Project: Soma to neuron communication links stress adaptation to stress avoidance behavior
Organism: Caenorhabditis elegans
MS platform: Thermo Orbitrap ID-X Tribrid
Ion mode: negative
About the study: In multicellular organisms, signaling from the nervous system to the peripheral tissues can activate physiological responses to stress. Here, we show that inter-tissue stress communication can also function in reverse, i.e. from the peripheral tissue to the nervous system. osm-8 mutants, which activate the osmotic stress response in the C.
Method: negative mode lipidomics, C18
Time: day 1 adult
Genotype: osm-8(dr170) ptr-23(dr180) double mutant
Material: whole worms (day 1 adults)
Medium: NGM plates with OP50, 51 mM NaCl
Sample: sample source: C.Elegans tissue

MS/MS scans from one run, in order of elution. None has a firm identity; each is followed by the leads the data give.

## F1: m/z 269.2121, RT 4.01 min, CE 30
> 15 %: 269.212 [precursor]. ≤ 15 %: 59.014 [C2H3O2-]	72.993 [C2HO3-]	184.169	247.820.
Call: Ion formula probably C16H29O3-. The spectrum may be mixed.

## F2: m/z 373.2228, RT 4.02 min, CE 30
> 15 %: 59.014 [C2H3O2-]	105.027	143.072 [C7H11O3-]	204.975	273.723.
Call: Ion formula probably C19H33O7-. The spectrum may be mixed.

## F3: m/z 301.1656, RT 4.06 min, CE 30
> 15 %: 59.014 [C2H3O2-]	87.008 [C3H3O3-]	125.164	129.053	178.151	189.222	242.896.
Call: Ion formula probably C15H25O6-. The spectrum may be mixed.

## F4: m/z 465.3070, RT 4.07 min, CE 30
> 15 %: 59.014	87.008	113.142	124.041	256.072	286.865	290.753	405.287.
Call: Formula: undetermined. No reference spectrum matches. The spectrum may be mixed.

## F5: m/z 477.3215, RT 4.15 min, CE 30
> 15 %: 57.035 [C3H5O-]	59.014 [C2H3O2-]	73.029 [C3H5O2-]	87.009 [C3H3O3-]	162.190	211.765	408.115.
Call: Ion formula probably C28H45O6-. The spectrum may be mixed.
Possible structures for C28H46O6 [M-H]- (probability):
  16% CC1CC2(OC3CC4C5CCC6CC(O)C(O)CC6(C)C5C(O)CC4(C)C3C2(C)O)OC1(C)C
  84% none of these

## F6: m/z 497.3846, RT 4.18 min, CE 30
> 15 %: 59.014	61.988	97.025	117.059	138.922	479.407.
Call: Ion formula probably C29H53O6-. Another ion of the same compound would help confirm this. Some main peaks are unassigned, so the spectrum may be mixed. The spectrum may be mixed.

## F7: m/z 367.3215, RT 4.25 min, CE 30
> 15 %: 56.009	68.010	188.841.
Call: Ion formula probably C23H43O3-. This scan alone may not settle the call. The spectrum may be mixed.

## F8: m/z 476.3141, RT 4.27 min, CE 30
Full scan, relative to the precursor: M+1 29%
> 15 %: 59.014 [C2H3O2-]	61.989	196.039 [C5H11NO5P-]	217.850	443.301	466.541	476.313 [precursor].
Call: Ion formula C24H47NO6P-; adduct and structure open. This scan alone may not settle the call.

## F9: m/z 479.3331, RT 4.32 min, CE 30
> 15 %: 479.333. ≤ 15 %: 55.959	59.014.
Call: A weak lead: LPE O-19:1, C24H50NO6P, [M-H]-. What was isolated is the M+1 isotope of that ion. The spectrum may be mixed.

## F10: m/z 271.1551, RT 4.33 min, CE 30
> 15 %: 56.064	80.058	87.009 [C3H3O3-]	88.003	97.066 [C6H9O-]	183.104	213.150 [C12H21O3- (loss of C2H2O2)]	271.157 [precursor].
Call: Ion formula probably C14H23O5-. This scan alone may not settle the call. The spectrum may be mixed.

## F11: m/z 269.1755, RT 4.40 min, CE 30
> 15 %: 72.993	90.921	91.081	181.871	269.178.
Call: Ion formula C15H25O4-; adduct and structure open. The spectrum may be mixed.

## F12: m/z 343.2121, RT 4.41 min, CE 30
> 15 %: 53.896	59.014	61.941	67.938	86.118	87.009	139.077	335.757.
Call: Ion formula probably C18H31O6-. The spectrum may be mixed.

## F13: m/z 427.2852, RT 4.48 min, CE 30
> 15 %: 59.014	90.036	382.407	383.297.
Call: Ion C27H39O4-, likely [M-H]- of C27H40O4; structure open. The spectrum may be mixed.

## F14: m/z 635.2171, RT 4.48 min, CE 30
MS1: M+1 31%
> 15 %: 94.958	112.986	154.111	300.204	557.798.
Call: Formula: undetermined. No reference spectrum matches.

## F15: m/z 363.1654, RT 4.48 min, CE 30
> 15 %: 59.014 [C2H3O2-]	113.061 [C6H9O2-]	236.915	296.992.
Call: Ion formula probably C16H27O9-. The spectrum may be mixed.

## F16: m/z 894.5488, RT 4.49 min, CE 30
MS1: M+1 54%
> 15 %: 223.135 [C13H19O3-]	257.228 [C19H29-]	293.212 [C18H29O3-]	301.218 [C20H29O2-]	732.419. ≤ 15 %: 168.043 [C4H11NO4P-]	224.069 [C7H15NO5P-]	264.197 [C16H26NO2-]	277.217 [C18H29O2-]	302.222	303.235	658.030.
Call: [M+CH3COO]- of C46H78NO10P; a weak lead is CCCCCC=CCC=CCC=CC=CC(O)CCCC(=O)OC(COC(=O)CCCCCCCCc1oc(CCC)c(C)c1C)COP(=O)([O-])OCC[N+](C)(C)C or something close to it. Likely class: Glycerophospholipids.

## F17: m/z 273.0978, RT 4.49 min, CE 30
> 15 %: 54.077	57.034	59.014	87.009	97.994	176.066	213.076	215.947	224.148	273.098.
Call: Ion formula C12H17O7-; adduct and structure open. This scan alone may not settle the call. The spectrum may be mixed.

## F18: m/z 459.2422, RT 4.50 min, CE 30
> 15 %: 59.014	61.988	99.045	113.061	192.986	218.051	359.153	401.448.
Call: Formula: undetermined. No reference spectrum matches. The spectrum may be mixed.

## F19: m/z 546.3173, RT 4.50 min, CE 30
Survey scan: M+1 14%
> 15 %: 464.315 [C23H47NO6P- (loss of C2H3NaO2)]. ≤ 15 %: 61.989	196.039.
Call: Ion formula probably C25H50NNaO8P-. Another ion of the same compound would help confirm this.

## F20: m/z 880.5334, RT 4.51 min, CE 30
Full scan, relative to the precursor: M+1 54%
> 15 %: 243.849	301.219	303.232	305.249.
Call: Ion formula C47H79NO12P-; adduct and structure open.

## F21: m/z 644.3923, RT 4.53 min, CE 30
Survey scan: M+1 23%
> 15 %: 70.033	83.050 [C5H7O-]	137.097 [C9H13O-]	177.891	181.088 [C10H13O3-]	283.265 [C18H35O2-]	284.973	353.037	354.038	640.216.
Call: A weak lead: PE 28:3;O, C33H60NO9P, [M-H]-.

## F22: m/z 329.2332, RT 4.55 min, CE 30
> 15 %: 55.035	59.014 [C2H3O2-]	87.009 [C3H3O3-]	136.945	143.072 [C7H11O3-]	329.236 [precursor].
Call: Ion formula probably C18H33O5-. The spectrum may be mixed.
